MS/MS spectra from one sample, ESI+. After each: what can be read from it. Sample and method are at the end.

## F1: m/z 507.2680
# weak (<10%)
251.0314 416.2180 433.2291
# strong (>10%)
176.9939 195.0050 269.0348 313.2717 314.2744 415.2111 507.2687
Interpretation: Probably LPG 16:0, C22H45O9P, as [M+Na]+. (p = 0.81). RT = 6.1 min.
Peaks: m/z 507.2687 C22H45NaO9P+ precursor; m/z 415.2111 C17H36O9P+

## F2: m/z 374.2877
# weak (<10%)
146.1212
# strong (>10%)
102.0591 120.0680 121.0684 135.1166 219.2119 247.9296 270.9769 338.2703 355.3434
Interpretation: Tentative composition C20H40NO5+. Much of the strong signal is not assigned to this ion. RT = 5.1 min

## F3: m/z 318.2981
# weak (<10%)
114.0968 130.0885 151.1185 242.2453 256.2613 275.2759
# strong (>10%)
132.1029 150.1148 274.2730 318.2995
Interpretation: Tentative composition C18H40NO3+. May be an in-source fragment. (p = 0.76). RT = 4.8 min.
Peaks: m/z 318.2995 C18H40NO3+ precursor; m/z 274.2730 C16H36NO2+; m/z 132.1029 C6H14NO2+

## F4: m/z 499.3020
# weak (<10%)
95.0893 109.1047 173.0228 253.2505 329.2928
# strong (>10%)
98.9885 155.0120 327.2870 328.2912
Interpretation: Composition C23H48O9P+; not identified further. A better scan would help confirm this. RT = 6.4 min

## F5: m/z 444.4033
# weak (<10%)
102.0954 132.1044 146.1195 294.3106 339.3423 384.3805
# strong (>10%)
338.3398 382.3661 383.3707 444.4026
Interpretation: Tentatively CCCCCCCCC=CCCCCCCCCN(CCOCCO)CCOCCO or a related isomer (C26H53NO4, [M+H]+). A better scan would help confirm this. (p = 0.61). RT = 6.3 min.
Possible structures for C26H53NO4 [M+H]+ (probability): CCCCCCCCC=CCCCCCCCCN(CCOCCO)CCOCCO, p=0.61; not listed, p=0.39
Peaks: m/z 444.4026 C26H54NO4+ precursor; m/z 382.3661 C24H48NO2+; m/z 338.3398 C22H44NO+

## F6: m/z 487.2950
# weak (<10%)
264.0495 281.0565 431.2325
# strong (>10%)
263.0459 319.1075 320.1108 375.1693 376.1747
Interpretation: Tentatively CC(C)(C)c1cc2c(c(C(C)(C)C)c1)OP(=O)(O)Oc1c(cc(C(C)(C)C)cc1C(C)(C)C)C2 (C29H43O4P, [M+H]+). A better scan would help confirm this. (p = 0.53). RT = 6.8 min.
Possible structures for C29H43O4P [M+H]+ (probability): CC(C)(C)c1cc2c(c(C(C)(C)C)c1)OP(=O)(O)Oc1c(cc(C(C)(C)C)cc1C(C)(C)C)C2, p=0.53; not listed, p=0.47
Peaks: m/z 431.2325 C25H36O4P+; m/z 319.1075 C17H20O4P+; m/z 263.0459 C13H12O4P+

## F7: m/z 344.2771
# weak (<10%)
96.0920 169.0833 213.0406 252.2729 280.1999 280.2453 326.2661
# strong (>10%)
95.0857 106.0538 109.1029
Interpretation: Composition C19H38NO4+; not identified further. Much of the strong signal is not assigned to this ion. RT = 6.6 min

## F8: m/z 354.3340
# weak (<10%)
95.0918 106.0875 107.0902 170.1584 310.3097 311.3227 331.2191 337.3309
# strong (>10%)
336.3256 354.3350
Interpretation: Tentative composition C22H44NO2+. A better scan would help confirm this. (p = 0.71). RT = 5.9 min.
Peaks: m/z 354.3350 C22H44NO2+ precursor; m/z 336.3256 C22H42NO+; m/z 310.3097 C20H40NO+; m/z 106.0875 C4H12NO2+

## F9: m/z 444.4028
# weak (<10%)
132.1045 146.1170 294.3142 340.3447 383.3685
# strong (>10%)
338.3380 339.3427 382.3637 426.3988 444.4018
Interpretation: Composition C26H54NO4+; not identified further. A better scan would help confirm this. RT = 6.3 min

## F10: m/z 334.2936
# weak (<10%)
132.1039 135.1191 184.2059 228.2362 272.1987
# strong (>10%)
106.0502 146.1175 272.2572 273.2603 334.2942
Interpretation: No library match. Formula candidates: C18H40NO4+, score 0.30. Low-mass fragments fit 106.0502 C3H8NO3+. RT = 4.4 min

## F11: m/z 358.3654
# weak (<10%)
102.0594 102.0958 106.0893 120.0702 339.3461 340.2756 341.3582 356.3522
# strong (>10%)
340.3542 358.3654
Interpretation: Composition C22H48NO2+; not identified further. RT = 6.7 min

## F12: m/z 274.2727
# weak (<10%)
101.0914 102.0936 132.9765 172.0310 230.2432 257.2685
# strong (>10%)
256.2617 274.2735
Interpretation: Tentative composition C16H36NO2+. A better scan would help confirm this. RT = 5.5 min

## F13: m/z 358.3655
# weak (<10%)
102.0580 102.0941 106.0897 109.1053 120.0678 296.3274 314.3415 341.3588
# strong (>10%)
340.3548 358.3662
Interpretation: Composition C22H48NO2+; not identified further. RT = 6.7 min

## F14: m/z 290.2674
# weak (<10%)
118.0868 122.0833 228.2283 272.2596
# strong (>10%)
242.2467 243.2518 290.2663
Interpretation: Likely formula C16H35NO3 ([M+H]+, ion C16H36NO3+). Likely class: Organonitrogen compounds. (p = 0.80). RT = 5.0 min.
Possible structures for C16H35NO3 [M+H]+ (probability): N,N-bis(2-hydroxyethyl)dodecan-1-amine oxide, CCCCCCCCCCCC[N+]([O-])(CCO)CCO, p=0.46; not listed, p=0.54
Peaks: m/z 272.2596 C16H34NO2+; m/z 242.2467 C15H32NO+; m/z 118.0868 C5H12NO2+

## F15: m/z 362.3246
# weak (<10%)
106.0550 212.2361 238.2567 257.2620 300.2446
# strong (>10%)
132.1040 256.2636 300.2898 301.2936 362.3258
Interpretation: Tentative composition C20H44NO4+. A better scan would help confirm this. (p = 0.78). RT = 5.1 min.
Peaks: m/z 362.3258 C20H44NO4+ precursor; m/z 300.2898 C18H38NO2+; m/z 256.2636 C16H34NO+

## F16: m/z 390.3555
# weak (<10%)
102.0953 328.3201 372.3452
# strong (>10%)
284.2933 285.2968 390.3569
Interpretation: Tentatively CCCCCCCCCCCCCCN(CCOCCO)CCOCCO or a related isomer (C22H47NO4, [M+H]+). (p = 0.51). RT = 5.6 min.
Possible structures for C22H47NO4 [M+H]+ (probability): CCCCCCCCCCCCCCN(CCOCCO)CCOCCO, p=0.51; not listed, p=0.49
Peaks: m/z 390.3569 C22H48NO4+ precursor; m/z 372.3452 C22H46NO3+; m/z 328.3201 C20H42NO2+; m/z 284.2933 C18H38NO+

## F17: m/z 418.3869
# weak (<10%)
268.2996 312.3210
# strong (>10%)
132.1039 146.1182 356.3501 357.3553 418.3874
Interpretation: Tentatively CCCCCCCCCCCCCCCCN(CCOCCO)CCOCCO or a related isomer (C24H51NO4, [M+H]+). (p = 0.68). RT = 6.2 min.
Possible structures for C24H51NO4 [M+H]+ (probability): CCCCCCCCCCCCCCCCN(CCOCCO)CCOCCO, p=0.68; not listed, p=0.32
Peaks: m/z 418.3874 C24H52NO4+ precursor; m/z 356.3501 C22H46NO2+; m/z 268.2996 C18H38N+; m/z 146.1182 C7H16NO2+

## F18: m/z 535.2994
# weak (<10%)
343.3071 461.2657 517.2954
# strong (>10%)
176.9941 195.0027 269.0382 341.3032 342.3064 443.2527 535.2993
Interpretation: A weak lead: LPG 18:0, C24H49O9P, [M+Na]+. Another ion of the same compound would help confirm this. (p = 0.65). RT = 6.7 min.
Peaks: m/z 535.2993 C24H49NaO9P+ precursor; m/z 443.2527 C21H41NaO6P+; m/z 341.3032 C21H41O3+; m/z 195.0027 C3H9NaO6P+

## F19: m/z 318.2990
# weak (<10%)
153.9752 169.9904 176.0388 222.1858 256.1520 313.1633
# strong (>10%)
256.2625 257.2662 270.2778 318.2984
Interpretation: Likely formula C18H39NO3 ([M+H]+, ion C18H40NO3+). (p = 0.74). RT = 5.6 min.
Peaks: m/z 318.2984 C18H40NO3+ precursor; m/z 270.2778 C17H36NO+; m/z 256.2625 C16H34NO+

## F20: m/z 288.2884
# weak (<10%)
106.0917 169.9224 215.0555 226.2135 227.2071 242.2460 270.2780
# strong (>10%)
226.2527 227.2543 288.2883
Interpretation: Likely formula C17H37NO2 ([M+H]+, ion C17H38NO2+). (p = 0.76). RT = 5.1 min.
Possible structures for C17H37NO2 [M+H]+ (probability): CCCCCCCCCCCCCNCCOCCO (in silico), p=0.12; not listed, p=0.88
Peaks: m/z 288.2883 C17H38NO2+ precursor; m/z 270.2780 C17H36NO+; m/z 226.2527 C15H32N+

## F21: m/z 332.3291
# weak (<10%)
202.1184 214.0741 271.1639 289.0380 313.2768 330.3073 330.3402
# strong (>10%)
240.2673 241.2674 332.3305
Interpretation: Tentatively Benzyl-dimethyl-tetradecylammonium, CCCCCCCCCCCCCC[N+](C)(C)Cc1ccccc1 or a related isomer (C23H42N, [M]+). A better scan would help confirm this. (p = 0.61). RT = 6.6 min.
Possible structures for C23H42N [M]+ (probability): Benzyl-dimethyl-tetradecylammonium, CCCCCCCCCCCCCC[N+](C)(C)Cc1ccccc1, p=0.61; benzyl-dodecyl-diethylazanium, CCCCCCCCCCCC[N+](CC)(CC)Cc1ccccc1, p=0.03; not listed, p=0.36
Peaks: m/z 332.3305 C23H42N+ precursor; m/z 240.2673 C16H34N+

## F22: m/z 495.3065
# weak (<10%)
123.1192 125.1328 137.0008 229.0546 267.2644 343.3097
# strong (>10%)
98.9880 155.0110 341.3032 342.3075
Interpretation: Tentative composition C24H48O8P+. Likely class: Glycerophospholipids. (p = 0.89). RT = 6.7 min.
Peaks: m/z 341.3032 C21H41O3+; m/z 155.0110 C3H8O5P+; m/z 137.0008 C3H6O4P+; m/z 125.1328 C9H17+

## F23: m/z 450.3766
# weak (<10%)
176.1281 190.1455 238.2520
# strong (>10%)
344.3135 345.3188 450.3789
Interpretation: Tentative composition C24H52NO6+. A better scan would help confirm this. RT = 5.0 min

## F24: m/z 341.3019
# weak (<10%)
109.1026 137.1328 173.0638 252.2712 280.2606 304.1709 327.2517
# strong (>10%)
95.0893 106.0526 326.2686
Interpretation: Tentative composition C21H41O3+. May be an in-source fragment. Much of the strong signal is not assigned to this ion. RT = 6.6 min

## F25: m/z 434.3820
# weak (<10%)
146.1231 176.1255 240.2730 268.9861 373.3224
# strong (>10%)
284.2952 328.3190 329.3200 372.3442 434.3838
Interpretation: Likely formula C24H51NO5 ([M+H]+, ion C24H52NO5+). A better scan would help confirm this. (p = 0.86). RT = 5.6 min.
Possible structures for C24H51NO5 [M+H]+ (probability): CCCCCCCCCCCCCCN(CCO)CCOCCOCCOCCO, p=0.30; CCCCCCCCCCCCCCN(CCOCCO)CCOCCOCCO (in silico), p=0.08; not listed, p=0.62
Peaks: m/z 434.3838 C24H52NO5+ precursor; m/z 328.3190 C20H42NO2+; m/z 284.2952 C18H38NO+

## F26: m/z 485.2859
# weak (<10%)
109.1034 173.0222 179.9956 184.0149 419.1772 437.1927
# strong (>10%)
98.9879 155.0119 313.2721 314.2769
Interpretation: Probably LPG 16:0, C22H45O9P, as [M+H]+. (p = 0.85). RT = 6.1 min.
Peaks: m/z 313.2721 C19H37O3+; m/z 173.0222 C3H10O6P+

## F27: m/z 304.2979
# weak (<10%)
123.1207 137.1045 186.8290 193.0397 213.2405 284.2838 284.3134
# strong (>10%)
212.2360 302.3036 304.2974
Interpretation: Tentative composition C21H38N+. (p = 0.63). RT = 6.0 min.
Peaks: m/z 304.2974 C21H38N+ precursor; m/z 212.2360 C14H30N+

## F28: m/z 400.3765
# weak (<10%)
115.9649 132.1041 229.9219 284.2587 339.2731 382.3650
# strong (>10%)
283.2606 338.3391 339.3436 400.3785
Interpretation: Composition C24H50NO3+; not identified further. A better scan would help confirm this. RT = 6.4 min

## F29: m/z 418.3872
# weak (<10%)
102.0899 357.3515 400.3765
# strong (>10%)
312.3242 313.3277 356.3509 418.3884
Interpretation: Tentatively CCCCCCCCCCCCCCCCN(CCOCCO)CCOCCO or a related isomer (C24H51NO4, [M+H]+). Likely class: Organonitrogen compounds. A better scan would help confirm this. (p = 0.62). RT = 6.1 min.
Possible structures for C24H51NO4 [M+H]+ (probability): CCCCCCCCCCCCCCCCN(CCOCCO)CCOCCO, p=0.62; not listed, p=0.38
Peaks: m/z 418.3884 C24H52NO4+ precursor; m/z 400.3765 C24H50NO3+; m/z 356.3509 C22H46NO2+; m/z 312.3242 C20H42NO+

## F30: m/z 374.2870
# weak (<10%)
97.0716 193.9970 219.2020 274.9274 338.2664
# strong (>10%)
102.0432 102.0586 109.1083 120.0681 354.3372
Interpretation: Composition C20H40NO5+; not identified further. A better scan would help confirm this. Much of the strong signal is not assigned to this ion. RT = 5.1 min

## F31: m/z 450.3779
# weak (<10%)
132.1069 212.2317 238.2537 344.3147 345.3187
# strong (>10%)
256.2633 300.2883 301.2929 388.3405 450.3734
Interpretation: Likely formula C24H51NO6 ([M+H]+, ion C24H52NO6+). (p = 0.83). RT = 5.1 min.
Possible structures for C24H51NO6 [M+H]+ (probability): CCCCCCCCCCCCN(CCOCCO)CCOCCOCCOCCO (in silico), p=0.16; CCCCCCCCCCCCN(CCOCCOCCO)CCOCCOCCO, p=0.08; not listed, p=0.76
Peaks: m/z 388.3405 C22H46NO4+; m/z 344.3147 C20H42NO3+; m/z 300.2883 C18H38NO2+; m/z 256.2633 C16H34NO+; m/z 238.2537 C16H32N+

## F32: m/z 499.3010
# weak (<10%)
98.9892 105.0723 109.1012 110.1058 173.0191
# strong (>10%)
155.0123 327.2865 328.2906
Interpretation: Composition C23H48O9P+; not identified further. A better scan would help confirm this. RT = 6.3 min

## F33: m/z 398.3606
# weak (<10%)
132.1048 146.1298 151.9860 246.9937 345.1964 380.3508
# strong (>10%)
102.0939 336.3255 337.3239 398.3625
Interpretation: Tentative composition C24H48NO3+. A better scan would help confirm this. (p = 0.80). RT = 6.0 min.
Peaks: m/z 398.3625 C24H48NO3+ precursor; m/z 380.3508 C24H46NO2+; m/z 336.3255 C22H42NO+

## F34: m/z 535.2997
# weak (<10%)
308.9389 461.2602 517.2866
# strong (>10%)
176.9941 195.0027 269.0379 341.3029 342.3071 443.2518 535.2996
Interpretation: Probably LPG 18:0, C24H49O9P, as [M+Na]+. (p = 0.89). RT = 6.7 min.
Peaks: m/z 535.2996 C24H49NaO9P+ precursor; m/z 443.2518 C21H41NaO6P+; m/z 341.3029 C21H41O3+; m/z 195.0027 C3H9NaO6P+

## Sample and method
Species: Bacillus subtilis
Instrument: maXis
Genotype: morphotype S
Strain: EA-CB0015
Title: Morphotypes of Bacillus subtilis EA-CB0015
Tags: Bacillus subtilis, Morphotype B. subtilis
